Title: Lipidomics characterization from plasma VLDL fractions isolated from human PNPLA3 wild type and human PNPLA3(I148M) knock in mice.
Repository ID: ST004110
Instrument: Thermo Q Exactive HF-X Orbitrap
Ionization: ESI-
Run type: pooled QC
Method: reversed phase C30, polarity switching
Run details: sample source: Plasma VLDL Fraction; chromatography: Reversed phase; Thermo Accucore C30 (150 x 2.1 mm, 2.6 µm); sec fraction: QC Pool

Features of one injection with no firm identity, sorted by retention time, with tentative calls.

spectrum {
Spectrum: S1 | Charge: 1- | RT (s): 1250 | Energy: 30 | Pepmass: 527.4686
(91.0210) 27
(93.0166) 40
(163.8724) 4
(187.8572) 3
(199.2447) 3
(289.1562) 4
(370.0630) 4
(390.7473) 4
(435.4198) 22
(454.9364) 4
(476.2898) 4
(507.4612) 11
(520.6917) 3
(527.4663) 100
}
Best ion formula, uncertain: C32H63O5-. This ion alone may not settle the call.

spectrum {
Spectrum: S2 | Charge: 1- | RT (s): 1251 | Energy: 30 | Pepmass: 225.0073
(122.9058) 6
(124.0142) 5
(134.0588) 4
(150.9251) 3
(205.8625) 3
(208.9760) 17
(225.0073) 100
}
Likely inorganic or metal-containing ion.

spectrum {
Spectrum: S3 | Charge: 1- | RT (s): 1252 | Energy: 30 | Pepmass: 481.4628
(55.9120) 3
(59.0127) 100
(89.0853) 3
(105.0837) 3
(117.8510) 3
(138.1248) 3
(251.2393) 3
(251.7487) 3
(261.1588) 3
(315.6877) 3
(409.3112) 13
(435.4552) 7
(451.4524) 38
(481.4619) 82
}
Composition C31H61O3-; not identified further.

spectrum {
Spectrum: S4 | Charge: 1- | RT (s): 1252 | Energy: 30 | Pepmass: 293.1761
(52.0622) 4
(71.0127) 5
(150.8735) 4
(193.1593) 21 <C13H21O->
(220.1467) 33 <C14H20O2-•>
(221.1544) 87 <C14H21O2- loss of C3H4O2>
(236.1051) 100 <C13H16O4-•>
(249.1858) 6 <C16H25O2- loss of CO2>
(252.1183) 4
(274.8812) 14
(293.1790) 24
}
[M-H]- of C17H26O4; probably CC(C)(C)C1=CC(O)(CCC(=O)O)C=C(C(C)(C)C)C1=O or a near isomer.
Possible structures for C17H26O4 [M-H]- (probability): CC(C)(C)C1=CC(O)(CCC(=O)O)C=C(C(C)(C)C)C1=O (0.43); not listed (0.57)

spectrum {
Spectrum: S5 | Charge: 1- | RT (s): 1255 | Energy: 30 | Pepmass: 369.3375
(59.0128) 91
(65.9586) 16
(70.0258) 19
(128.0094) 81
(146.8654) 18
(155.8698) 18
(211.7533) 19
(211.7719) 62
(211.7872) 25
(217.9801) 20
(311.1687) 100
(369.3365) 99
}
Best ion formula, uncertain: C23H45O3-. Much of the strong signal is not assigned to this ion.

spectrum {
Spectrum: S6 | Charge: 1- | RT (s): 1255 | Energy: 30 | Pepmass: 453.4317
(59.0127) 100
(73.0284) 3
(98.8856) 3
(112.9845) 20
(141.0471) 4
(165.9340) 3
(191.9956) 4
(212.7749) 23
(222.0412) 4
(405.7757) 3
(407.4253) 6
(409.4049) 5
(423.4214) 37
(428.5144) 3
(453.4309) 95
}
Composition C29H57O3-; not identified further.

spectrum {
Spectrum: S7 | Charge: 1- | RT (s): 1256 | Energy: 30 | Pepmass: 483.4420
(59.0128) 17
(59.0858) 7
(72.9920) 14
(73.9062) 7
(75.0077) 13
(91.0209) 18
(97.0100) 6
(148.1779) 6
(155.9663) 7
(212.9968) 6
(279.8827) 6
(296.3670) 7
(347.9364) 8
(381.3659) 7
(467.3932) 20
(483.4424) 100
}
Best ion formula, uncertain: C30H59O4-. The spectrum may be mixed.

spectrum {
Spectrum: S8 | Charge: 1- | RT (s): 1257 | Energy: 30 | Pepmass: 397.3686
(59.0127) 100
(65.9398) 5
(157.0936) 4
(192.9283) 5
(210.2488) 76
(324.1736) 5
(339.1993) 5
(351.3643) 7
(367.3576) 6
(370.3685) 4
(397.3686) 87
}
Composition C25H49O3-; not identified further.

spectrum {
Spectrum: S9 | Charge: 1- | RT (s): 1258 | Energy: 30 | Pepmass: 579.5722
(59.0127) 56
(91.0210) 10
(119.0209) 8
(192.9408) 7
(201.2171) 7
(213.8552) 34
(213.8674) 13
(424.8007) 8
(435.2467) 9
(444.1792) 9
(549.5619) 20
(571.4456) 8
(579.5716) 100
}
Best ion formula, uncertain: C38H75O3-. A better scan would help confirm this.

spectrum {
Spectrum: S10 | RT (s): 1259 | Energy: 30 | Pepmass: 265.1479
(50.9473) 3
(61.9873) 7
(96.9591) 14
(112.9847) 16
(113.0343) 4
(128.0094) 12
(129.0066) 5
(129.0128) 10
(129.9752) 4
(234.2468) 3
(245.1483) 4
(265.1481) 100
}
Composition C12H25O4S-; not identified further. The spectrum may be mixed.

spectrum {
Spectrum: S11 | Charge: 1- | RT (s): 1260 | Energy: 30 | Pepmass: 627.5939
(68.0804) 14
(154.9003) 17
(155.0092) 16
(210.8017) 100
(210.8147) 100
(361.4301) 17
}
Likely inorganic or metal-containing ion.

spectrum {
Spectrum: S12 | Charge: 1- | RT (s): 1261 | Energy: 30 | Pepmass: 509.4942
(59.0127) 100 <C2H3O2->
(72.0278) 5
(91.0209) 7
(92.9428) 5
(117.9671) 5
(199.2252) 5
(214.0135) 5
(308.3677) 5
(424.2886) 5
(463.4896) 7
(467.2647) 5
(470.8502) 5
(479.4842) 44
(509.4936) 96 <precursor>
}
Best ion formula, uncertain: C33H65O3-.

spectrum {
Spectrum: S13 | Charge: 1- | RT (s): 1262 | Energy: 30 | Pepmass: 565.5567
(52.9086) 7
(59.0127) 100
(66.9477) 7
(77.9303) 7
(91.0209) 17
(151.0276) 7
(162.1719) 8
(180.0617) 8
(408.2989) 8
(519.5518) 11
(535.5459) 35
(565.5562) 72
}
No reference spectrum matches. No formula scored well. Mass differences fit CH2O to 535.5459.

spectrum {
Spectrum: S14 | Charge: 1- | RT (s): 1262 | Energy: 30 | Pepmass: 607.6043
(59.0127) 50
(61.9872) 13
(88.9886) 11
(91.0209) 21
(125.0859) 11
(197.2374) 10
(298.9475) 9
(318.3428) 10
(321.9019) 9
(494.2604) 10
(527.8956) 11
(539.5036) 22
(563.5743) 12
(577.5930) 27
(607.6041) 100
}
Best ion formula, uncertain: C40H79O3-.

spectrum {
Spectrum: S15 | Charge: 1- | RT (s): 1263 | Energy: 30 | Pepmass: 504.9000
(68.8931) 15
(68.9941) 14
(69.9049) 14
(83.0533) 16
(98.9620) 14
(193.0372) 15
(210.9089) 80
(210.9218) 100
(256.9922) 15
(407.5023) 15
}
Likely inorganic or metal-containing ion.

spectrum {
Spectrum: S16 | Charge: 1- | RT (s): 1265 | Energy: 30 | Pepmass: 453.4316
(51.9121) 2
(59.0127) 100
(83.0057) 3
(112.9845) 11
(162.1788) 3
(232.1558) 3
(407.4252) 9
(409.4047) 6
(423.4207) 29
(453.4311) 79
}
Composition C29H57O3-; not identified further.

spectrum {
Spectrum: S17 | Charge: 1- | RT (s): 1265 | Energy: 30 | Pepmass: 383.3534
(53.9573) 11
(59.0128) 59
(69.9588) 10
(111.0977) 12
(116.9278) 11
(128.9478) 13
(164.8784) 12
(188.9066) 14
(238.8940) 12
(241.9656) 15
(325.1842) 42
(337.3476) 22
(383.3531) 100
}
Composition C24H47O3-; not identified further. A better scan would help confirm this.

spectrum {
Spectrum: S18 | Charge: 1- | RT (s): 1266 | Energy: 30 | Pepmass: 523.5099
(52.9893) 5
(54.0836) 5
(59.0127) 74 <C2H3O2->
(211.9527) 15
(211.9650) 49
(256.2272) 6
(308.1836) 9
(439.3599) 9
(477.5053) 10
(479.4836) 13 <C32H63O2- loss of C2H4O>
(493.4986) 30 <C33H65O2- loss of CH2O>
(507.7471) 7
(523.5099) 100 <precursor>
}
Best ion formula, uncertain: C34H67O3-.

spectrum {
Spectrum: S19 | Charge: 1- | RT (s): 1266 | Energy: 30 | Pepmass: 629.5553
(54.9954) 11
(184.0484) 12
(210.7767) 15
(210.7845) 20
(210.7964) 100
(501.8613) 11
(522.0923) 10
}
Likely inorganic or metal-containing ion.

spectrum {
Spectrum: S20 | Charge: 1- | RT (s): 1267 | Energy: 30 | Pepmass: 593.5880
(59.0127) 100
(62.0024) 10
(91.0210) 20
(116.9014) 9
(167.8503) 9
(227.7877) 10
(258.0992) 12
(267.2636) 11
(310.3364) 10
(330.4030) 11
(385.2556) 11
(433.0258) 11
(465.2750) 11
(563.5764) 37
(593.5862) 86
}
Best ion formula, uncertain: C39H77O3-.

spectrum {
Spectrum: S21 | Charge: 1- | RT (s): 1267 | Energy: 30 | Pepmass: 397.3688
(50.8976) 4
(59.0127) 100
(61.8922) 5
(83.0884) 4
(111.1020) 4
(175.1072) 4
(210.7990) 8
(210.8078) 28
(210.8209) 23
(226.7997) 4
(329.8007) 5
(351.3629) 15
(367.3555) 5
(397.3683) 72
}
Composition C25H49O3-; not identified further. A better scan would help confirm this.

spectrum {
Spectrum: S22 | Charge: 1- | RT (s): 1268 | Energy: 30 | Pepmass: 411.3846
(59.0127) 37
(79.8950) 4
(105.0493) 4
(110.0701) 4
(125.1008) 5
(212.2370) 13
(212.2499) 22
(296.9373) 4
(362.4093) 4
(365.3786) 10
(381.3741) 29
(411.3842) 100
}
Composition C26H51O3-; not identified further.
